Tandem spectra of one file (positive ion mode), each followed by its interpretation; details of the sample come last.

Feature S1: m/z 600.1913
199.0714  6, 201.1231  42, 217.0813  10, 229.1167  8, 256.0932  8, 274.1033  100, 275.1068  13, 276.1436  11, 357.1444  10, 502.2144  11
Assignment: Likely formula C20H34N5O14P ([M+H]+, ion C20H35N5O14P+). Class: Polypeptides. This scan alone may not settle the call. (p = 0.90). Retention 41 s.
Annotated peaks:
  199.0714 = C8H11N2O4+
  201.1231 = C9H17N2O3+
  256.0932 = C10H14N3O5+
  274.1033 = C10H16N3O6+
  276.1436 = C6H23N5O5P+
  357.1444 = C19H21N2O5+
  502.2144 = C20H32N5O10+ (loss of H3PO4)

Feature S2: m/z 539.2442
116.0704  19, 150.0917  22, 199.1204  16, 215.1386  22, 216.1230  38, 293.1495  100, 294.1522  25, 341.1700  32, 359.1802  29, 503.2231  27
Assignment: Likely formula C22H38N2O13 ([M+H]+, ion C22H39N2O13+). (p = 0.88). Retention 46 s.
Annotated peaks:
  116.0704 = C5H10NO2+
  150.0917 = C9H12NO+
  215.1386 = C10H19N2O3+
  216.1230 = C10H18NO4+
  293.1495 = C15H21N2O4+
  503.2231 = C22H35N2O11+ (loss of 2 H2O)

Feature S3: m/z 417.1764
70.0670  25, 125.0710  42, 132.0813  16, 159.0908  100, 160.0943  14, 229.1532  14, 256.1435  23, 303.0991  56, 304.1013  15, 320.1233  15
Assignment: The ion is C20H25N4O6+. Retention 110 s.

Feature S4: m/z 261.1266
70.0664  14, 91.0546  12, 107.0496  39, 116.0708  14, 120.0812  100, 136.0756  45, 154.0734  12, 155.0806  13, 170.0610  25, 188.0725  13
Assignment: Low-mass fragments fit 116.0708 C5H10NO2+, 107.0496 C7H7O+, 91.0546 C7H7+. Formula candidates: C11H21N2O3S+ 0.34. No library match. Retention 115 s.

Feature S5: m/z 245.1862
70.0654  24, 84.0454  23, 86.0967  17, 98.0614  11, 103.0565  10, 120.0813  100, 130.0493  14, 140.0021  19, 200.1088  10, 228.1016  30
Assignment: Best ion formula, uncertain: C12H25N2O3+. The call may need more than this one scan. (p = 0.84). Retention 142 s.
Annotated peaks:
  70.0654 = C4H8N+
  84.0454 = C4H6NO+
  86.0967 = C5H12N+
  120.0813 = C8H10N+
  130.0493 = C5H8NO3+
Possible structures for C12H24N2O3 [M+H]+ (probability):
  0.08 6-amino-2-(hexanoylamino)hexanoic acid, CCCCCC(=O)NC(CCCCN)C(=O)O
  0.03 Ornithine-C7:0, CCCCCCC(=O)NC(CCCN)C(=O)O
  0.89 other

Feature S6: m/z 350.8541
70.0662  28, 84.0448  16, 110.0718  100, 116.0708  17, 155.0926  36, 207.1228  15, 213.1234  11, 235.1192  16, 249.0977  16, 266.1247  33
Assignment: Low-mass fragments fit 116.0708 C5H10NO2+, 110.0718 C5H8N3+, 84.0448 C4H6NO+. Commonly read as 110.0718 (histidine immonium), 84.0448 (glutamate or glutamine fragment), though other structures fit. No formula scored well. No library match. Retention 150 s.

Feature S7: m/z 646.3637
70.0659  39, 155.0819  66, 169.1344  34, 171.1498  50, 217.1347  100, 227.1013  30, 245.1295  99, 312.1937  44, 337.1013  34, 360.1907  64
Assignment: Low-mass fragments fit 171.1498 C9H19N2O+, 169.1344 C9H17N2O+, 155.0819 C7H11N2O2+. No formula scored well. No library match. Retention 219 s.

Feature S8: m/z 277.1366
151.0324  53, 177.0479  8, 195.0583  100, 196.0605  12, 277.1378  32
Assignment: Likely formula C15H20N2OS ([M+H]+, ion C15H21N2OS+). (p = 0.74). Retention 223 s.
Annotated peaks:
  151.0324 = C7H7N2S+
  177.0479 = C9H9N2S+
  195.0583 = C9H11N2OS+ (loss of C6H10)
  277.1378 = C15H21N2OS+ precursor
Possible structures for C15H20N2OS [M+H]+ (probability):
  0.36 2-(2-cyclohexylsulfanylbenzimidazol-1-yl)ethanol, OCCn1c(SC2CCCCC2)nc2ccccc21
  0.64 other

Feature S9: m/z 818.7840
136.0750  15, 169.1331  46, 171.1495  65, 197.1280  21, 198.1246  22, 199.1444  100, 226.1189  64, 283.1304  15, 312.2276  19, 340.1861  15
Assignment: Low-mass fragments fit 171.1495 C9H19N2O+. No formula scored well. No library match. Retention 228 s.

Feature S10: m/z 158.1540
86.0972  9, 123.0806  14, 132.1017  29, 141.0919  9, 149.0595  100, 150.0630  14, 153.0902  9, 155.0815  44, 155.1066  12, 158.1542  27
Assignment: Best ion formula, uncertain: C9H20NO+. Some main peaks are unassigned, so the spectrum may be mixed. Retention 301 s.

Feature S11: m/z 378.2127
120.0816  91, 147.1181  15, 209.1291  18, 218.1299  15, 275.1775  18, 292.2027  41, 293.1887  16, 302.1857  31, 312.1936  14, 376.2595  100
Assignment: Low-mass fragments fit 120.0816 C8H10N+. Commonly read as 120.0816 (phenylalanine immonium), though other structures fit. No formula scored well. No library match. Retention 341 s.

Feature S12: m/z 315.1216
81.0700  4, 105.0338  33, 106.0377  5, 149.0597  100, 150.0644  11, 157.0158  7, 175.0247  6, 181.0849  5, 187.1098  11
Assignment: [M+H]+ of C18H18O5; probably Diethylene glycol dibenzoate, O=C(OCCOCCOC(=O)c1ccccc1)c1ccccc1 or a near isomer. (p = 0.87). Retention 375 s.
Annotated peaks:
  81.0700 = C6H9+
  105.0338 = C7H5O+
  149.0597 = C9H9O2+
Possible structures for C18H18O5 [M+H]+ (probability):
  0.41 Diethylene glycol dibenzoate, O=C(OCCOCCOC(=O)c1ccccc1)c1ccccc1
  0.59 other

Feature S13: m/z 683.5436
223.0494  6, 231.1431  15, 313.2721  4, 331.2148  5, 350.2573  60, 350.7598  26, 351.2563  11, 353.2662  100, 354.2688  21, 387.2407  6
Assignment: The ion is C38H76NaO8+. Retention 474 s.

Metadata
Organism: Homo sapiens
Mass spectrometer: maXis
Study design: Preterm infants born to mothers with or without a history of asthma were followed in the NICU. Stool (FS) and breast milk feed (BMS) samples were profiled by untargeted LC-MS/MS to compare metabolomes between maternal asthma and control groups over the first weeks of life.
This injection: material: milk feed; method: C18 RP-UHPLC, positive mode, Bruker maXis; clinical group: preterm infant
Study: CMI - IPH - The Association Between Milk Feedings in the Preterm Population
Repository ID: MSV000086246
